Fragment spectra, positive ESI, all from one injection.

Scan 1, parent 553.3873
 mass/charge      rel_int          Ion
    263.1987            6
    313.1794          100 C15H30NaO3S+
    314.1831           18
    315.1779            6
    551.6337            4
    553.3893           53 C30H58NaO5S+ precursor
Assignment: Likely formula C30H58O5S ([M+Na]+, ion C30H58NaO5S+). Estimated probability 0.71. Observed at 10.8 min.
Candidates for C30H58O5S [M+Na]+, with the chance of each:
Didodecyl 3,3'-sulphinylbispropionate, CCCCCCCCCCCCOC(=O)CC[S+]([O-])CCC(=O)OCCCCCCCCCCCC, p=0.37
not listed, p=0.63

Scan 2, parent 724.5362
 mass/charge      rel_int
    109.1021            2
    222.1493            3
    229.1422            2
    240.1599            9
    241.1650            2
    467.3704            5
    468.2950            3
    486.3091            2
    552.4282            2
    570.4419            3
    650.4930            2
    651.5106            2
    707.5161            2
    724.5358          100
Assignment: Not annotated. Observed at 10.8 min.

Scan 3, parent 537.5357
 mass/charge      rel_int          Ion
    281.2939           15  C18H37N2+
    282.2787          100  C18H36NO+
    283.2814           26
    299.3055           24 C18H39N2O+
    300.3095            7
    537.5309            4 C34H69N2O2+ precursor
Assignment: [M+H]+ of C34H68N2O2; a weak lead is N-[2-(hexadecanoylamino)ethyl]hexadecanamide, CCCCCCCCCCCCCCCC(=O)NCCNC(=O)CCCCCCCCCCCCCCC or something close to it. Estimated probability 0.68. Observed at 10.8 min.
Candidates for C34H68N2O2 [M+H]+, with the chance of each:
N-[2-(hexadecanoylamino)ethyl]hexadecanamide, CCCCCCCCCCCCCCCC(=O)NCCNC(=O)CCCCCCCCCCCCCCC, p=0.68
not listed, p=0.32

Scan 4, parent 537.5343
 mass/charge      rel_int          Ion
    281.2925           20  C18H37N2+
    282.2789          100  C18H36NO+
    283.2817           23
    299.3049           28 C18H39N2O+
    310.3083            5  C20H40NO+
    497.2762            3
    537.5363            6 C34H69N2O2+ precursor
Assignment: [M+H]+ of C34H68N2O2; a weak lead is N-[2-(hexadecanoylamino)ethyl]hexadecanamide, CCCCCCCCCCCCCCCC(=O)NCCNC(=O)CCCCCCCCCCCCCCC or something close to it. Class: Fatty Acyls. Estimated probability 0.68. Observed at 10.9 min.
Candidates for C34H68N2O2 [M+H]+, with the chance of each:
N-[2-(hexadecanoylamino)ethyl]hexadecanamide, CCCCCCCCCCCCCCCC(=O)NCCNC(=O)CCCCCCCCCCCCCCC, p=0.68
not listed, p=0.32

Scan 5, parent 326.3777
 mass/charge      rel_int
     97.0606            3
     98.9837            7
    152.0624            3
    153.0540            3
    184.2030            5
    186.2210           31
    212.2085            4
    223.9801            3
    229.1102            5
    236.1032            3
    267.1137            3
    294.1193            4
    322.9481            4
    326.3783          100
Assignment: [M]+ of C22H48N; probably Didecyl-dimethylammonium, CCCCCCCCCC[N+](C)(C)CCCCCCCCCC or a near isomer. Observed at 10.9 min.

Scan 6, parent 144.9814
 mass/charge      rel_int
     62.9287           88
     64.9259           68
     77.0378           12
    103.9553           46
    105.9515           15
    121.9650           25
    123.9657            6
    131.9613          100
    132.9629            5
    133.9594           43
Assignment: Likely inorganic or metal-containing ion. Estimated probability 0.80. Observed at 10.9 min.

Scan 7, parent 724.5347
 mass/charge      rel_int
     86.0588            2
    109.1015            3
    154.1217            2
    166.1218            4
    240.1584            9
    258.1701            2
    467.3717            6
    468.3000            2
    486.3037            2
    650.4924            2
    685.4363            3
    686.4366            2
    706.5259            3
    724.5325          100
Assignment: Mass differences fit H2O to 706.5259. Observed at 10.9 min.

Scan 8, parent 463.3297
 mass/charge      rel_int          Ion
    239.0811           18 C14H11N2O2+
    251.0816           96 C15H11N2O2+
    252.0861           16
    264.0925            4
    265.0958            4
    306.1363            4
    334.1764            5
    350.1986           34 C22H26N2O2+•
    351.2060           47 C22H27N2O2+ (C8H16 lost)
    352.2119           11
    363.2056          100 C23H27N2O2+ (C7H16 lost)
    364.2098           22
    365.2151            4
    463.3323           41 C30H43N2O2+ precursor
Assignment: Likely formula C30H42N2O2 ([M+H]+, ion C30H43N2O2+). Estimated probability 0.92. Observed at 10.9 min.
Candidates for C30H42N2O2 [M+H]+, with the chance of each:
1,4-bis(2-ethylhexylamino)anthracene-9,10-dione, CCCCC(CC)CNc1ccc(NCC(CC)CCCC)c2c1C(=O)c1ccccc1C2=O, p=0.18
1,4-bis(octylamino)anthracene-9,10-dione, CCCCCCCCNc1ccc(NCCCCCCCC)c2c1C(=O)c1ccccc1C2=O, p=0.15
not listed, p=0.67

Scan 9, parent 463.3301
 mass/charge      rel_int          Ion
    239.0810           20 C14H11N2O2+
    251.0810          100 C15H11N2O2+
    252.0853           18
    264.0904            5
    306.1377            4
    334.1739            3
    350.1987           30 C22H26N2O2+•
    351.2059           49 C22H27N2O2+ (C8H16 lost)
    352.2101           11
    363.2058           67 C23H27N2O2+ (C7H16 lost)
    364.2094           19
    463.3311           39 C30H43N2O2+ precursor
Assignment: [M+H]+ of C30H42N2O2; a weak lead is 1,4-bis(octylamino)anthracene-9,10-dione, CCCCCCCCNc1ccc(NCCCCCCCC)c2c1C(=O)c1ccccc1C2=O or something close to it. Estimated probability 0.52. Observed at 11.0 min.
Candidates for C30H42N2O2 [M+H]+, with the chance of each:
1,4-bis(octylamino)anthracene-9,10-dione, CCCCCCCCNc1ccc(NCCCCCCCC)c2c1C(=O)c1ccccc1C2=O, p=0.26
1,4-bis(2-ethylhexylamino)anthracene-9,10-dione, CCCCC(CC)CNc1ccc(NCC(CC)CCCC)c2c1C(=O)c1ccccc1C2=O, p=0.26
not listed, p=0.48

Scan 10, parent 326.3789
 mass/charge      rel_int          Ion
     98.9842            2
    157.0933            3
    186.2213           18 C12H28N+ (C10H20 lost)
    197.0804            3
    207.1033            2
    229.1050            3
    267.2740            2
    326.3781          100 C22H48N+ precursor
Assignment: [M]+ of C22H48N; a weak lead is Didecyl-dimethylammonium, CCCCCCCCCC[N+](C)(C)CCCCCCCCCC or something close to it. Class: Organonitrogen compounds. Estimated probability 0.62. Observed at 11.1 min.
Candidates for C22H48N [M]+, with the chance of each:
Didecyl-dimethylammonium, CCCCCCCCCC[N+](C)(C)CCCCCCCCCC, p=0.62
not listed, p=0.38

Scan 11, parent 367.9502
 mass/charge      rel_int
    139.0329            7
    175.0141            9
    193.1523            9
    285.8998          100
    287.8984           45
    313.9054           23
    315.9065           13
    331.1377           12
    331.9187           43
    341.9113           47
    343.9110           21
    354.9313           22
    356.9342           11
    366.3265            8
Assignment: Likely inorganic or metal-containing ion. Estimated probability 0.80. Observed at 11.1 min.

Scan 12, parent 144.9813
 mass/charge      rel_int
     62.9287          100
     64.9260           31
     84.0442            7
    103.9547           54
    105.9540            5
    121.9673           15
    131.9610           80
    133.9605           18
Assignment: Likely inorganic or metal-containing ion. Estimated probability 0.80. Observed at 11.2 min.

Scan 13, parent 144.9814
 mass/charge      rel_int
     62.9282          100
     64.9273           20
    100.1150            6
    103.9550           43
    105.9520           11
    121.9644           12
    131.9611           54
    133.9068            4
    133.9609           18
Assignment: Likely inorganic or metal-containing ion. Estimated probability 0.80. Observed at 11.2 min.

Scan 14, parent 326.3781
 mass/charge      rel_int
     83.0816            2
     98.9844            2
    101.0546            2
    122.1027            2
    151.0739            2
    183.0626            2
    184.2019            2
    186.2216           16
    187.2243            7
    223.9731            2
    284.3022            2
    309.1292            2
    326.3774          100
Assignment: Composition C22H48N+; not identified further. A better scan would help confirm this. Observed at 11.2 min.

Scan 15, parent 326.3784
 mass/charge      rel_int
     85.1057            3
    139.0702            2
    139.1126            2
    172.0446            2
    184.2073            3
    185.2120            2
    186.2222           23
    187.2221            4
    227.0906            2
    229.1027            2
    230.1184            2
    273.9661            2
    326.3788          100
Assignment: Composition C22H48N+; not identified further. A better scan would help confirm this. Observed at 11.3 min.

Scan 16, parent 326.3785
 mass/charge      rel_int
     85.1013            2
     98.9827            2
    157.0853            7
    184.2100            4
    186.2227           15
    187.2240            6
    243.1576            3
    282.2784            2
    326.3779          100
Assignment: Composition C22H48N+; not identified further. A better scan would help confirm this. Observed at 11.3 min.

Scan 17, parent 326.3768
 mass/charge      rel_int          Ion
     95.0881            3
    101.0589            2
    123.0436            2
    131.0851            2
    142.0726            2
    172.0623            2
    184.2045            3 C12H26N+ (C10H22 lost)
    186.2208           27 C12H28N+ (C10H20 lost)
    229.1062            2
    243.0816            2
    255.1112            3
    284.2987            3
    324.3980            2
    326.3770          100 C22H48N+ precursor
Assignment: [M]+ of C22H48N; probably Didecyl-dimethylammonium, CCCCCCCCCC[N+](C)(C)CCCCCCCCCC or a near isomer. Class: Organonitrogen compounds. Estimated probability 0.82. Observed at 11.4 min.
Candidates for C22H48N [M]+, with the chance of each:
Didecyl-dimethylammonium, CCCCCCCCCC[N+](C)(C)CCCCCCCCCC, p=0.34
not listed, p=0.66

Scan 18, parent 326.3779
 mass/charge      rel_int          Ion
     98.9793            2
    123.1121            2
    157.0837            3
    175.1513            2
    183.1500            2
    184.2062            2 C12H26N+ (C10H22 lost)
    186.2202           24 C12H28N+ (C10H20 lost)
    190.0298            2
    210.0799            3
    229.1051            3
    230.1397            2
    233.1681            2
    311.1390            2
    326.3779          100 C22H48N+ precursor
Assignment: [M]+ of C22H48N; a weak lead is Didecyl-dimethylammonium, CCCCCCCCCC[N+](C)(C)CCCCCCCCCC or something close to it. Class: Organonitrogen compounds. Estimated probability 0.58. Observed at 11.4 min.
Candidates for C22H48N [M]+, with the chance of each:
Didecyl-dimethylammonium, CCCCCCCCCC[N+](C)(C)CCCCCCCCCC, p=0.34
not listed, p=0.66

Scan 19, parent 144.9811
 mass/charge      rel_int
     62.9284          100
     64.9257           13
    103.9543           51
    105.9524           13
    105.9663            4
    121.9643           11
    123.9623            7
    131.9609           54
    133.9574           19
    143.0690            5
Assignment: Likely inorganic or metal-containing ion. Estimated probability 0.80. Observed at 11.5 min.

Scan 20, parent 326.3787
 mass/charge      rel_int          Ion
     71.0845            4     C5H11+
    129.0729            2
    136.1096            2
    184.2042            3 C12H26N+ (C10H22 lost)
    185.2112            3
    186.2220           16 C12H28N+ (C10H20 lost)
    187.2252            2
    188.2305            2
    229.1052            2
    263.9719            2
    326.3775          100 C22H48N+ precursor
Assignment: [M]+ of C22H48N; a weak lead is Didecyl-dimethylammonium, CCCCCCCCCC[N+](C)(C)CCCCCCCCCC or something close to it. Estimated probability 0.62. Observed at 11.6 min.
Candidates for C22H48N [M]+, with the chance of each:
Didecyl-dimethylammonium, CCCCCCCCCC[N+](C)(C)CCCCCCCCCC, p=0.62
not listed, p=0.38

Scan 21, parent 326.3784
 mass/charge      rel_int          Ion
     71.0847            1     C5H11+
     98.9828            1
    113.1324            2     C8H17+
    123.0410            1
    137.0574            1
    155.0851            1
    186.2218           20 C12H28N+ (C10H20 lost)
    187.2255            1
    227.0910            2
    229.1058            2
    236.1163            1
    326.3784          100 C22H48N+ precursor
Assignment: [M]+ of C22H48N; a weak lead is Didecyl-dimethylammonium, CCCCCCCCCC[N+](C)(C)CCCCCCCCCC or something close to it. Estimated probability 0.62. Observed at 11.8 min.
Candidates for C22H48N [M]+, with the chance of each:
Didecyl-dimethylammonium, CCCCCCCCCC[N+](C)(C)CCCCCCCCCC, p=0.62
not listed, p=0.38

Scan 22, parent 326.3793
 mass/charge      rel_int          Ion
     64.9754            2
     91.0534            2
     98.9861            2
    120.0831            1
    121.1014            1
    157.0836            2
    184.2064            5 C12H26N+ (C10H22 lost)
    186.2221           26 C12H28N+ (C10H20 lost)
    187.2254            5
    190.1256            1
    229.1058            5
    245.9589            1
    286.9836            3
    326.3785          100 C22H48N+ precursor
Assignment: Likely formula C22H48N ([M]+, ion C22H48N+). Class: Organonitrogen compounds. A better scan would help confirm this. Estimated probability 0.76. Observed at 11.8 min.
Candidates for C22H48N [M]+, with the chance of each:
Didecyl-dimethylammonium, CCCCCCCCCC[N+](C)(C)CCCCCCCCCC, p=0.27
not listed, p=0.73

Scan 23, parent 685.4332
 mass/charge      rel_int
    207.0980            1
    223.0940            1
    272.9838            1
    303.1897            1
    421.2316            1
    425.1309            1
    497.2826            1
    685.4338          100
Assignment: Composition C42H63NaO4P+; not identified further. This ion alone may not settle the call. Observed at 12.1 min.

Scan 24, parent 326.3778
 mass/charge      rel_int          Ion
    139.0345            1
    155.0709            2
    157.0927            2
    169.0488            1
    169.1203            1
    183.0648            2
    186.2220           26 C12H28N+ (C10H20 lost)
    211.2079            1
    229.1047            1
    245.9675            1
    255.1208            3
    273.9579            1
    324.3676            2
    326.3774          100 C22H48N+ precursor
Assignment: [M]+ of C22H48N; probably Didecyl-dimethylammonium, CCCCCCCCCC[N+](C)(C)CCCCCCCCCC or a near isomer. Estimated probability 0.82. Observed at 12.2 min.
Candidates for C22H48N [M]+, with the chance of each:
Didecyl-dimethylammonium, CCCCCCCCCC[N+](C)(C)CCCCCCCCCC, p=0.34
not listed, p=0.66

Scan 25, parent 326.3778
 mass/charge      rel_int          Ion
     71.0858            2     C5H11+
    123.1139            1
    156.9883            1
    158.0690            2
    160.0865            1
    175.0615            1
    183.0561            1
    184.2022            4
    186.2211           35 C12H28N+ (C10H20 lost)
    187.2214            2
    195.0951            1
    243.1546            3
    245.9638            2
    326.3780          100 C22H48N+ precursor
Assignment: [M]+ of C22H48N; probably Didecyl-dimethylammonium, CCCCCCCCCC[N+](C)(C)CCCCCCCCCC or a near isomer. Class: Organonitrogen compounds. A better scan would help confirm this. Estimated probability 0.77. Observed at 12.3 min.
Candidates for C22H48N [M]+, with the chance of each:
Didecyl-dimethylammonium, CCCCCCCCCC[N+](C)(C)CCCCCCCCCC, p=0.30
not listed, p=0.70

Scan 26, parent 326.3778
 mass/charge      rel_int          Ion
     98.9857            2
    121.0626            2
    133.0211            2
    149.0219            3
    174.9951            2
    184.2067            2
    186.2213           35 C12H28N+ (C10H20 lost)
    187.2260            3
    229.1050            3
    245.9549            3
    251.1244            2
    252.1935            2
    285.2953            2
    326.3770          100 C22H48N+ precursor
Assignment: [M]+ of C22H48N; a weak lead is Didecyl-dimethylammonium, CCCCCCCCCC[N+](C)(C)CCCCCCCCCC or something close to it. A better scan would help confirm this. Estimated probability 0.52. Observed at 12.4 min.
Candidates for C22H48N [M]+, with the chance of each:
Didecyl-dimethylammonium, CCCCCCCCCC[N+](C)(C)CCCCCCCCCC, p=0.52
not listed, p=0.48

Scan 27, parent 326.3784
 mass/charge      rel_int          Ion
    109.0995            1
    151.0756            1
    175.1303            1
    179.0120            1
    181.0888            1
    183.0658            2
    184.2089            4
    185.9898            2
    186.2202           22 C12H28N+ (C10H20 lost)
    213.1199            1
    221.1155            1
    227.1255            1
    286.9814            1
    326.3771          100 C22H48N+ precursor
Assignment: [M]+ of C22H48N; a weak lead is Didecyl-dimethylammonium, CCCCCCCCCC[N+](C)(C)CCCCCCCCCC or something close to it. A better scan would help confirm this. Estimated probability 0.53. Observed at 12.4 min.
Candidates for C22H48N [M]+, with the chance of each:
Didecyl-dimethylammonium, CCCCCCCCCC[N+](C)(C)CCCCCCCCCC, p=0.53
decyl-dimethyl-(8-methylnonyl)azanium, CCCCCCCCCC[N+](C)(C)CCCCCCCC(C)C, p=0.03
not listed, p=0.44

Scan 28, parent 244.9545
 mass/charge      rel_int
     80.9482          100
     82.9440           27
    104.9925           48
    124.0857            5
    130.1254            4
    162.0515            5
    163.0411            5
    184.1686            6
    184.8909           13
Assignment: Likely inorganic or metal-containing ion. Estimated probability 0.80. Observed at 12.7 min.

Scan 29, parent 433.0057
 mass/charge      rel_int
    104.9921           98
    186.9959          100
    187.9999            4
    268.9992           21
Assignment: Reads as salt cluster ion (C10H15O10Na6+). Estimated probability 0.68. Observed at 12.7 min.

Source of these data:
Instrument: impact
Sample: run type: medium control; time: 72 h; setting: static 24-well plate, 37 C; medium: ASMDM artificial sputum medium
Data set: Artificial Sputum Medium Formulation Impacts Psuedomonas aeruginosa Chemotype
